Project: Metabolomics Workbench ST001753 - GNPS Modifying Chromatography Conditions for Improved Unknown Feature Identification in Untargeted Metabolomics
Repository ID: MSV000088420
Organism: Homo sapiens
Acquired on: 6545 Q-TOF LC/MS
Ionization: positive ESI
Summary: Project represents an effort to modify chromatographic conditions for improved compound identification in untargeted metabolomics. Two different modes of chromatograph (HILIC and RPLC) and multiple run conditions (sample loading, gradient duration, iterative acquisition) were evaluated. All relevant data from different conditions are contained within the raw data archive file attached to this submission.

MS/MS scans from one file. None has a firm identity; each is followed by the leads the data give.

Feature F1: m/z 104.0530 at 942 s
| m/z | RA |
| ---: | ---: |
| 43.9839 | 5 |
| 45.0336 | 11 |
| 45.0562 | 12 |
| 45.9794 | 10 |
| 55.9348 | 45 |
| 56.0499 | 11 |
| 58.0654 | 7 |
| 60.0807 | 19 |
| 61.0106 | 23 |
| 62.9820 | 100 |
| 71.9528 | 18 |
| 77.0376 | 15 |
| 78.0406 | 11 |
Ion formula probably C4H10NS+. This spectrum alone may not be enough to confirm it. Some main peaks are unassigned, so the spectrum may be mixed.

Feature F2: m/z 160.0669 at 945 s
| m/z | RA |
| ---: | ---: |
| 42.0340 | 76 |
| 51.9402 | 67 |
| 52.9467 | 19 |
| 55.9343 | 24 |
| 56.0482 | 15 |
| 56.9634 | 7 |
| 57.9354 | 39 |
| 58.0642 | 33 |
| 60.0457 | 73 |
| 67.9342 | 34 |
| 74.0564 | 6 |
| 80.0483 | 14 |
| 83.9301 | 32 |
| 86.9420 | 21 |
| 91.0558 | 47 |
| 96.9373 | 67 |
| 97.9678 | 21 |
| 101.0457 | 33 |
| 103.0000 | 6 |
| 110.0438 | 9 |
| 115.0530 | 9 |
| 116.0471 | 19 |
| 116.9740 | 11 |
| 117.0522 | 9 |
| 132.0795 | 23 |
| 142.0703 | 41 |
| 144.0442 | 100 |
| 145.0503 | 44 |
Unknown.

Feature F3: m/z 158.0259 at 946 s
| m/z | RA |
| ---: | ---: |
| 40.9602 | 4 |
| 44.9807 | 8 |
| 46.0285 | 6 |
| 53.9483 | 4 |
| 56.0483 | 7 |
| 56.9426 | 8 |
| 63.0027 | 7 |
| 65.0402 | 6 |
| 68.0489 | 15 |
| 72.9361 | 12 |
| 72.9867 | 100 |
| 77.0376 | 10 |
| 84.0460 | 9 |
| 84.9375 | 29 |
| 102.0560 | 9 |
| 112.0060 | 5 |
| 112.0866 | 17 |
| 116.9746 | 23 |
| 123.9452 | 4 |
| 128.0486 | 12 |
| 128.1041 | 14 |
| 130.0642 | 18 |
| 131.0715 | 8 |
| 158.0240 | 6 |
Low-mass fragments fit 68.0489 C4H6N+, 56.0483 C3H6N+.

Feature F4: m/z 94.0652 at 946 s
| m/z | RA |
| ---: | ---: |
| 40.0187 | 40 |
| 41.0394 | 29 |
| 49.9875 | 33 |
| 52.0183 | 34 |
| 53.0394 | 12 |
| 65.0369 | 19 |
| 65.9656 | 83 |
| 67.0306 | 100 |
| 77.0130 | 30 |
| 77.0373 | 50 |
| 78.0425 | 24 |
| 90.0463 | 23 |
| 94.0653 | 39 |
Ion formula C6H8N+; adduct and structure open. Some main peaks are unassigned, so the spectrum may be mixed.

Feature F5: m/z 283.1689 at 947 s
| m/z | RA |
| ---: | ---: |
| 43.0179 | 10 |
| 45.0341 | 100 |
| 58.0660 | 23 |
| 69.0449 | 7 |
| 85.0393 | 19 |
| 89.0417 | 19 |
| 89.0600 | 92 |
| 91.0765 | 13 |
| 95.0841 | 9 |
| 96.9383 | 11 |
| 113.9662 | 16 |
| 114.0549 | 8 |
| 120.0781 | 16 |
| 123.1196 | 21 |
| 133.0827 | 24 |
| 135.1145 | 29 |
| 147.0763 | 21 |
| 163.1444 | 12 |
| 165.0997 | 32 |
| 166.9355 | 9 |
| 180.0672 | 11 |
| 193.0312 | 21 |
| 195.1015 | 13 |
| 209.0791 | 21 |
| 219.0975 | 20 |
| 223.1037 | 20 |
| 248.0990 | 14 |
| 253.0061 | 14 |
Low-mass fragments fit 89.0600 C4H9O2+, 69.0449 C3H5N2+, 58.0660 C3H8N+, 45.0341 C2H5O+, 43.0179 C2H3O+.

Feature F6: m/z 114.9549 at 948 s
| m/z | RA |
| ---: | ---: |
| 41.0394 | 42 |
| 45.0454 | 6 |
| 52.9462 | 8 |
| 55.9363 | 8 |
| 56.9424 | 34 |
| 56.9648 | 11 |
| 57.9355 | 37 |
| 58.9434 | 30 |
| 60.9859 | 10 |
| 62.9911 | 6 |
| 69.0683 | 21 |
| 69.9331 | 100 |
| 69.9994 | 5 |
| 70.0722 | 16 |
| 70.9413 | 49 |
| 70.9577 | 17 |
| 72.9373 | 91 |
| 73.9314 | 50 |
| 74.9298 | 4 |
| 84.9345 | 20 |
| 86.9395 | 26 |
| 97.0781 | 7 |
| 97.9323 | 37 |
Reads as inorganic or metal-containing ion. (p = 0.80)

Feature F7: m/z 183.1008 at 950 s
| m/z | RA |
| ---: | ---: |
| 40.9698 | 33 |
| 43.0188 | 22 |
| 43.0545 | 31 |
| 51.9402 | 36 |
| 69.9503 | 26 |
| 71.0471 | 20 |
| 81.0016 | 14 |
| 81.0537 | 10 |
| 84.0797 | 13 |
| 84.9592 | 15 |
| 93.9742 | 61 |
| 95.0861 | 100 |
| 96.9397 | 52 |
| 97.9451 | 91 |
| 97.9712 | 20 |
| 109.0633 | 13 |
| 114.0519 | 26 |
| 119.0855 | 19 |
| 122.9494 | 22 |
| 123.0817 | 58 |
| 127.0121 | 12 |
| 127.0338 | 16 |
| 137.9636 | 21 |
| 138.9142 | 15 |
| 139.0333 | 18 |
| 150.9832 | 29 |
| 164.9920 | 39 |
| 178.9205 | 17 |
Losses from the precursor: CH2O2 + H2O to 119.0855. Low-mass fragments fit 119.0855 C9H11+, 95.0861 C7H11+, 43.0545 C3H7+, 43.0188 C2H3O+.

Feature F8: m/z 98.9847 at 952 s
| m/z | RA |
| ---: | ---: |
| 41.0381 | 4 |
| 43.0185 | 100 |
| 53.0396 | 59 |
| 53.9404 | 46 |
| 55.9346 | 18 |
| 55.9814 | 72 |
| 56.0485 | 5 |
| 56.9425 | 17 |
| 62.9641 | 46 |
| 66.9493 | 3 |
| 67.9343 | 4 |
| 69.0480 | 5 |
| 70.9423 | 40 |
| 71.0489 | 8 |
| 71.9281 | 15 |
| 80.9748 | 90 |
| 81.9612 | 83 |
Reads as inorganic or metal-containing ion. (p = 0.80)

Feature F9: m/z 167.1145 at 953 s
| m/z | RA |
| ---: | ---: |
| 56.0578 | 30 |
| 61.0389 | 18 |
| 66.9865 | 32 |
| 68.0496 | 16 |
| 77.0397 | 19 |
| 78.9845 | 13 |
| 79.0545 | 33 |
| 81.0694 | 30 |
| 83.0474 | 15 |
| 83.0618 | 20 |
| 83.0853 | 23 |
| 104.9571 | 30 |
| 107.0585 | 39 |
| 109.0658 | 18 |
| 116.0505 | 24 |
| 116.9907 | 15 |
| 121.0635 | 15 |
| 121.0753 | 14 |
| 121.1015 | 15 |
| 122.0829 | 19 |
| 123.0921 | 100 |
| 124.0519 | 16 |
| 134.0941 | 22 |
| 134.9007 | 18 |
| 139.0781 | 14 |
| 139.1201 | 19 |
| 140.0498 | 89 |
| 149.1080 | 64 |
Losses from the precursor: CO to 139.1201. Low-mass fragments fit 83.0853 C6H11+.

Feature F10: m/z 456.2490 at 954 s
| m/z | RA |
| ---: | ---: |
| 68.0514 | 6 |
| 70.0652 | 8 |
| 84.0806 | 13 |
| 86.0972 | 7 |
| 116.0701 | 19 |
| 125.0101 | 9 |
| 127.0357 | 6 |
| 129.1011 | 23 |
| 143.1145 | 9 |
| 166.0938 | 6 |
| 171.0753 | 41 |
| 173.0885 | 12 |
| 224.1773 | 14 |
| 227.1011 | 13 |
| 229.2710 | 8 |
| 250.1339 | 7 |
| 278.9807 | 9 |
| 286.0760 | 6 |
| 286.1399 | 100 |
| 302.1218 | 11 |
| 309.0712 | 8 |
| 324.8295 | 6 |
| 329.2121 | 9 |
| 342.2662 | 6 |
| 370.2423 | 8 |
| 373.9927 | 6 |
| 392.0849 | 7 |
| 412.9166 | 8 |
Low-mass fragments fit 116.0701 C5H10NO2+, 86.0972 C5H12N+, 84.0806 C5H10N+, 70.0652 C4H8N+.

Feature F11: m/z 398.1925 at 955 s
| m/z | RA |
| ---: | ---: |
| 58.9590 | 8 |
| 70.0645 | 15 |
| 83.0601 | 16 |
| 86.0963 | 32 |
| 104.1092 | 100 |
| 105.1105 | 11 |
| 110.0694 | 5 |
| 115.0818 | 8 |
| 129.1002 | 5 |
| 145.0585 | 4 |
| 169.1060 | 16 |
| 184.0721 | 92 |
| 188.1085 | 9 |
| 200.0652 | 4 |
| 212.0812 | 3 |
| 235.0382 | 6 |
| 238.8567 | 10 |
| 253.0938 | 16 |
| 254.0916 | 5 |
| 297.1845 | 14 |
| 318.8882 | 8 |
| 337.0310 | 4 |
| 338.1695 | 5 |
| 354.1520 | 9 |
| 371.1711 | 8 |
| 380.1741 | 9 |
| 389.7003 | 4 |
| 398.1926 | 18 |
Low-mass fragments fit 86.0963 C5H12N+, 83.0601 C4H7N2+, 70.0645 C4H8N+.

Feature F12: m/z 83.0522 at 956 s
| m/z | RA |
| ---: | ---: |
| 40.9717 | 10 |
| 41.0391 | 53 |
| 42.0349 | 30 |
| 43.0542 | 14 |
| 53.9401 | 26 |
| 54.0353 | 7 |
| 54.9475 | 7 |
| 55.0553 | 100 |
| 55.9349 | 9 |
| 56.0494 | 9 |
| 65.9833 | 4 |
Not annotated.

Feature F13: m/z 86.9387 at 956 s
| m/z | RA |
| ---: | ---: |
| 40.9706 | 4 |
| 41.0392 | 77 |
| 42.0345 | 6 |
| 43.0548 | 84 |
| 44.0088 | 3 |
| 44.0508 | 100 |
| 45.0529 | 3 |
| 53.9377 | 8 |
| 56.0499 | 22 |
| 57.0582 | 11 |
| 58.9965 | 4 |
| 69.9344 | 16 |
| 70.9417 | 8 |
No annotation.

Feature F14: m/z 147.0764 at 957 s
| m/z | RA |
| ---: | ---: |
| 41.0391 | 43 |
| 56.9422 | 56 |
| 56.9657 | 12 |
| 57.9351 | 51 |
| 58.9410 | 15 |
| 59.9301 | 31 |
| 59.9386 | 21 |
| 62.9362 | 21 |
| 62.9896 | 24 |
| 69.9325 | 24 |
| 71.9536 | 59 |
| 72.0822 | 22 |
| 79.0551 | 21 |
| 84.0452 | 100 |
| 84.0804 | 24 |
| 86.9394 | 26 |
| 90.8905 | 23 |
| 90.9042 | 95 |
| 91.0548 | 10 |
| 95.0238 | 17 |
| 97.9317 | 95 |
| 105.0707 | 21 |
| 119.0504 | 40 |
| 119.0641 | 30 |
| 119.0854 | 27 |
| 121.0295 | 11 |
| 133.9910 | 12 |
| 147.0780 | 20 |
Ion formula probably C5H11N2O3+. Some main peaks are unassigned, so the spectrum may be mixed.

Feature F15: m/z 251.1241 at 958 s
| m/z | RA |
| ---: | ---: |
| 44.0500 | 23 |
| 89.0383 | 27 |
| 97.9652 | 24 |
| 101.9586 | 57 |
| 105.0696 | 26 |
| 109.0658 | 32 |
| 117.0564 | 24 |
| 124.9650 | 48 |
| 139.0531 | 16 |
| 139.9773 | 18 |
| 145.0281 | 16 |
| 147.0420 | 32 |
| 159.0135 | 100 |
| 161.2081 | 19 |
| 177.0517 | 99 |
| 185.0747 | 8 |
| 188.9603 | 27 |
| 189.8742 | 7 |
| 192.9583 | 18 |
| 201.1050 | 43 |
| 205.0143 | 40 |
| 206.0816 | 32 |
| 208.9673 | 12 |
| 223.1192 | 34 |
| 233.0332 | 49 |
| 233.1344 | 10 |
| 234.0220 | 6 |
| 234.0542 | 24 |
Low-mass fragments fit 109.0658 C7H9O+, 44.0500 C2H6N+.
